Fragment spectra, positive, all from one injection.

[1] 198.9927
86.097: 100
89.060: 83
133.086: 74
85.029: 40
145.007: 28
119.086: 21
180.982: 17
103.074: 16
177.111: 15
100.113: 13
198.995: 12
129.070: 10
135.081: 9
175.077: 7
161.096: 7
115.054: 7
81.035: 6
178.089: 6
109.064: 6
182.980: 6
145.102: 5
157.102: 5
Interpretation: Mass differences fit H2O to 180.982.

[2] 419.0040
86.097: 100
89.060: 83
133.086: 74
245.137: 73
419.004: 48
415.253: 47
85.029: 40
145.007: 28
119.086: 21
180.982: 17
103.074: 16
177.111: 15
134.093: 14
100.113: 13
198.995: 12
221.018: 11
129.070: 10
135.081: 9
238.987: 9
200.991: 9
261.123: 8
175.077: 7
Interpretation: By mass alone: 135.081 C9H11O+, 129.070 C10H9+, 119.086 C9H11+, 100.113 C6H14N+, 89.060 C4H9O2+, 86.097 C5H12N+, 85.029 C4H5O2+. Commonly read as 89.060 (polyethylene glycol unit), 86.097 (leucine or isoleucine immonium), though other structures fit.

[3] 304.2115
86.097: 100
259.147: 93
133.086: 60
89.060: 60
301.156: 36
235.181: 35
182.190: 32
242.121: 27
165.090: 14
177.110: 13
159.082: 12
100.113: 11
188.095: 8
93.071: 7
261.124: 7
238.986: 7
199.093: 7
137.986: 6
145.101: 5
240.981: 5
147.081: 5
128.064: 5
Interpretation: By mass alone: 100.113 C6H14N+, 93.071 C7H9+, 89.060 C4H9O2+, 86.097 C5H12N+. Commonly read as 89.060 (polyethylene glycol unit), 86.097 (leucine or isoleucine immonium), though other structures fit.

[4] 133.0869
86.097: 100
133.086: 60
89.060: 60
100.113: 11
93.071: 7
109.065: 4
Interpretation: By mass alone: 89.060 C4H9O2+. Commonly read as 89.060 (polyethylene glycol unit), though other structures fit.

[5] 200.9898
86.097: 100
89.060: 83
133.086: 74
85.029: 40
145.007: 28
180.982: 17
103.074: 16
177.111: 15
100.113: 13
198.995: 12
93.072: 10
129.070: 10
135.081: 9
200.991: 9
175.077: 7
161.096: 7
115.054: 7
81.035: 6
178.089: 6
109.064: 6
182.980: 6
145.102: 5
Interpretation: No confident match or formula.

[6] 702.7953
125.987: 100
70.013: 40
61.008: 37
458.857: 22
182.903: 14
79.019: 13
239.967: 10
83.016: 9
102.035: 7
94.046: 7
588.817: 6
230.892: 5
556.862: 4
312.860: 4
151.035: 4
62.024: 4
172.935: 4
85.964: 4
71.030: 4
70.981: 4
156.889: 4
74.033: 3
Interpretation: By mass alone: 102.035 C7H4N+, 79.019 C5H3O+.

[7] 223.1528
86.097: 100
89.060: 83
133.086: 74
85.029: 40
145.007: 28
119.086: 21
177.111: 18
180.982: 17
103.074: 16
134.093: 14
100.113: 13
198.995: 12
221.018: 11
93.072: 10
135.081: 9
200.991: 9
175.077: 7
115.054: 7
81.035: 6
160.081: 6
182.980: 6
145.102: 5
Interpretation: Mass differences fit C2H6O to 177.111. By mass alone: 119.086 C9H11+, 100.113 C6H14N+, 89.060 C4H9O2+, 86.097 C5H12N+. Commonly read as 89.060 (polyethylene glycol unit), 86.097 (leucine or isoleucine immonium), though other structures fit.

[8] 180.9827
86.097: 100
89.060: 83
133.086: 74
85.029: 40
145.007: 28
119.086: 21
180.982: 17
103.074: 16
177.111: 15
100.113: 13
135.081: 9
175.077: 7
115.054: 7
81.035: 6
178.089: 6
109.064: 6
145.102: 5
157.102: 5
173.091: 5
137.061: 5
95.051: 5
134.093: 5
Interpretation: Mass differences fit HCl to 145.007.

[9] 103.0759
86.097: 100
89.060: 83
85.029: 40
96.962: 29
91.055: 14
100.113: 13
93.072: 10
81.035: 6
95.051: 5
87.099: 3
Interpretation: By mass alone: 89.060 C4H9O2+. Commonly read as 89.060 (polyethylene glycol unit), though other structures fit.

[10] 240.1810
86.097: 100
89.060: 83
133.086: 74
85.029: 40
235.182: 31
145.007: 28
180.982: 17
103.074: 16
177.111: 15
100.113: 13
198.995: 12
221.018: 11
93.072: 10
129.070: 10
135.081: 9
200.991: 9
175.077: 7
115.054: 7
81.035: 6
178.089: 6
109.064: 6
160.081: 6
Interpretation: Best ion formula, uncertain: C10H26NO5+. Confidence 0.68.
Annotated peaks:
  81.035 C5H5O+ (loss of C5H21NO4)
  85.029 C4H5O2+ (loss of C6H21NO3)
  86.097 C5H12N+ (loss of C5H14O5)
  89.060 C4H9O2+ (loss of C6H17NO3)
  100.113 C6H14N+ (loss of C4H12O5)
  109.064 C7H9O+ (loss of C3H17NO4)

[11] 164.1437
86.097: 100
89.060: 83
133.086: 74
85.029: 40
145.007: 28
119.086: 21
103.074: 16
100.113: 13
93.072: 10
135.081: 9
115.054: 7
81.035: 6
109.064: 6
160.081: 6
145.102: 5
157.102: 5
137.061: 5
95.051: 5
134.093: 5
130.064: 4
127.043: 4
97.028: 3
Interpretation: C11H18N+; most likely C11H17N as [M+H]+. No structure assigned. Some main peaks are unassigned, so the spectrum may be mixed.

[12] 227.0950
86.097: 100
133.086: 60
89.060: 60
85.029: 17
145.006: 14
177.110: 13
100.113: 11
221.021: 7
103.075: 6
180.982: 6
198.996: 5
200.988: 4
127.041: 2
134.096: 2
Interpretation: By mass alone: 100.113 C6H14N+, 89.060 C4H9O2+, 86.097 C5H12N+. Commonly read as 89.060 (polyethylene glycol unit), 86.097 (leucine or isoleucine immonium), though other structures fit.

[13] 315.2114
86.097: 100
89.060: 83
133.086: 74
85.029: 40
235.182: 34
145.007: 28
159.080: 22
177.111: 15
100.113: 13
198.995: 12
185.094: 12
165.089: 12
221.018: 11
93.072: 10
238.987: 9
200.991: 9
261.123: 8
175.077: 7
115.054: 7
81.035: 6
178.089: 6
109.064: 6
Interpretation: By mass alone: 100.113 C6H14N+, 89.060 C4H9O2+, 86.097 C5H12N+, 85.029 C4H5O2+, 81.035 C5H5O+. Commonly read as 89.060 (polyethylene glycol unit), 86.097 (leucine or isoleucine immonium), though other structures fit.

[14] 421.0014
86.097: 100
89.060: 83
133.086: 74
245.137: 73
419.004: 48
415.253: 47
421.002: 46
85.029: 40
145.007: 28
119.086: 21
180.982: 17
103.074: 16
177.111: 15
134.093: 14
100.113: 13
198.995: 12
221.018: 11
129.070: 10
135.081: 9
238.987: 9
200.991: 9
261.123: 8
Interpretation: By mass alone: 135.081 C9H11O+, 129.070 C10H9+, 119.086 C9H11+, 100.113 C6H14N+, 89.060 C4H9O2+, 86.097 C5H12N+, 85.029 C4H5O2+. Commonly read as 89.060 (polyethylene glycol unit), 86.097 (leucine or isoleucine immonium), though other structures fit.

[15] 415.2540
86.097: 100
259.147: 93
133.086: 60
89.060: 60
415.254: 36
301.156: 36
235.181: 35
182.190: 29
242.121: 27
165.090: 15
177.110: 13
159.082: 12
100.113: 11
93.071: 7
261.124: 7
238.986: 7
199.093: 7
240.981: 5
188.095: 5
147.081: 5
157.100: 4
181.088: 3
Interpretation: By mass alone: 100.113 C6H14N+, 93.071 C7H9+, 89.060 C4H9O2+, 86.097 C5H12N+. Commonly read as 89.060 (polyethylene glycol unit), 86.097 (leucine or isoleucine immonium), though other structures fit.
